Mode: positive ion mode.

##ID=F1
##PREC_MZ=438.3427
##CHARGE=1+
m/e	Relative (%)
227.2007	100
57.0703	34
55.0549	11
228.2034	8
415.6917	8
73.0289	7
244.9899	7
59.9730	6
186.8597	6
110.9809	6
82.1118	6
Formula candidates: C22H48NO7+ (score 0.69, explains 46%). If right, neutral C22H44O7, [M+NH4]+. Under C22H48NO7+: main product ions: 227.2007 C14H27O2+, 73.0289 C3H5O2+, 57.0703 C4H9+, 55.0549 C4H7+. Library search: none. It comes off at 26.3 min.

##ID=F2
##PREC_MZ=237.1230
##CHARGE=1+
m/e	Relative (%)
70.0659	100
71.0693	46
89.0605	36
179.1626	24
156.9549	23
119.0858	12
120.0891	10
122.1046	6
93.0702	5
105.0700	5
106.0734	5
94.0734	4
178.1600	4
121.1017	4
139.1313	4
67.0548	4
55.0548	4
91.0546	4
Low-mass fragments fit 119.0858 C9H11+, 105.0700 C8H9+, 93.0702 C7H9+. Formula: undetermined. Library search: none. It comes off at 26.9 min.

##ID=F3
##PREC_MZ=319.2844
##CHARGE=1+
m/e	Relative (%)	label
57.0707	100	C4H9+
89.0603	77
71.0863	53	C5H11+
85.1014	17	C6H13+
53.0027	14	C3HO+
58.0737	12
107.0708	5	C4H11O3+
91.0543	4
86.1048	4
55.0549	3
312.3515	3
201.8440	3
Likely Triethylene Glycol Monododecyl Ether, CCCCCCCCCCCCOCCOCCOCCO or a close isomer (C18H38O4, [M+H]+). Likely class: Organooxygen compounds. It comes off at 26.9 min.
Structure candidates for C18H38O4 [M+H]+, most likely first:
  Triethylene Glycol Monododecyl Ether, CCCCCCCCCCCCOCCOCCOCCO (0.74)
  other (0.26)

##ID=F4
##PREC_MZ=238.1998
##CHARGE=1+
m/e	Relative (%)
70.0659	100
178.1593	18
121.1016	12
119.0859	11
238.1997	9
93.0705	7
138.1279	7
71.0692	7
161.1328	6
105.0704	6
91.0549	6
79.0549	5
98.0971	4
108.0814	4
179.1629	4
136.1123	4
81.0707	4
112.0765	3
Tentative composition C14H25N2O+. What was isolated is the M+1 isotope of that ion. It comes off at 27.0 min.

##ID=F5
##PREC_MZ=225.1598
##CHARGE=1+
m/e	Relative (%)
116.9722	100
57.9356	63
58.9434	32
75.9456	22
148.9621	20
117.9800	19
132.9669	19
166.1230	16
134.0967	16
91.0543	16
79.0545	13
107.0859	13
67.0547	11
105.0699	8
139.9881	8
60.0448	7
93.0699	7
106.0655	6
Mass differences fit C3H9NO2 to 134.0967. Low-mass fragments fit 166.1230 C10H16NO+, 134.0967 C9H12N+, 107.0859 C8H11+, 106.0655 C7H8N+, 105.0699 C8H9+, 93.0699 C7H9+, 91.0543 C7H7+, 79.0545 C6H7+, 67.0547 C5H7+, 60.0448 C2H6NO+. Formula: undetermined. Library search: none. It comes off at 27.2 min.

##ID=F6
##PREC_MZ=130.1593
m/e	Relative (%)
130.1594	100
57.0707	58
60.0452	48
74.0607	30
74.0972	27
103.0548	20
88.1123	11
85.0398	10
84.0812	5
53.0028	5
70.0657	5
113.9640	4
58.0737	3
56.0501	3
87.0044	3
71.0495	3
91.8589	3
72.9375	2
The ion is C8H20N+. It comes off at 27.5 min.

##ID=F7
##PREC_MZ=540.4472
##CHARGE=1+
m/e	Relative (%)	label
89.0604	100
57.0707	73	C4H9+
71.0863	46	C5H11+
53.0029	11	C3HO+
133.0860	10
237.8840	8
502.0894	8
404.6870	7
85.1013	7	C6H13+
369.9154	7
235.2280	7
174.9472	6
Tentatively CCCCCCCCCCCCCCOCCOCCOCCOCCOCCOCCOCCO or a related isomer (C28H58O8, [M+NH4]+). Likely class: Organooxygen compounds. It comes off at 28.0 min.
Structure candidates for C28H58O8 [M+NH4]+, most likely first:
  CCCCCCCCCCCCCCOCCOCCOCCOCCOCCOCCOCCO (0.58)
  other (0.42)

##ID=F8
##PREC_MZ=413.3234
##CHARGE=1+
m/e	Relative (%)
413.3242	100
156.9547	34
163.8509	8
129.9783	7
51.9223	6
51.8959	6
Tentative composition C22H46NaO5+. Another ion of the same compound would help confirm this. It comes off at 28.0 min.

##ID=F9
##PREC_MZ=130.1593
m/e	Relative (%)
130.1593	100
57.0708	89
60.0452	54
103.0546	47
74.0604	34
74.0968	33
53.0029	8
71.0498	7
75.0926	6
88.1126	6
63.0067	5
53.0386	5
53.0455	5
The ion is C8H20N+. It comes off at 28.2 min.

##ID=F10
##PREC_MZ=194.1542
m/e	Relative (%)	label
135.0445	100
93.0706	99	C7H9+
107.0497	97	C7H7O+ (loss of C5H13N)
89.0604	80
107.0862	75	C8H11+ (loss of C4H9NO)
135.1167	51	C10H15+ (loss of C2H5NO)
91.0548	51	C7H7+
58.0656	36	C3H8N+
60.0448	35	C2H6NO+
194.1541	29	C12H20NO+ (precursor)
95.0496	25	C6H7O+ (loss of C6H13N)
53.0392	13	C4H5+
108.8807	9
105.0704	9	C8H9+ (loss of C4H11NO)
55.0547	8	C4H7+
79.0546	8	C6H7+
77.0326	6
71.0248	5
The ion is C12H20NO+. It comes off at 29.3 min.

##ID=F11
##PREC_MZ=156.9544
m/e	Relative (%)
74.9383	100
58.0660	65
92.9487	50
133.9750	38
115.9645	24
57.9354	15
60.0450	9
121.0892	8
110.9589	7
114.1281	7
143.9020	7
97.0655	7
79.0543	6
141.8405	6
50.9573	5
Likely inorganic or metal-containing ion. It comes off at 29.6 min.

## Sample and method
MS platform: Thermo-Fisher Q-Orbitrap MS/MS
Preparation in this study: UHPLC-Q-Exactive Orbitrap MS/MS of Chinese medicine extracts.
Data set: B metadata-massive datasets upload-2021-11-1
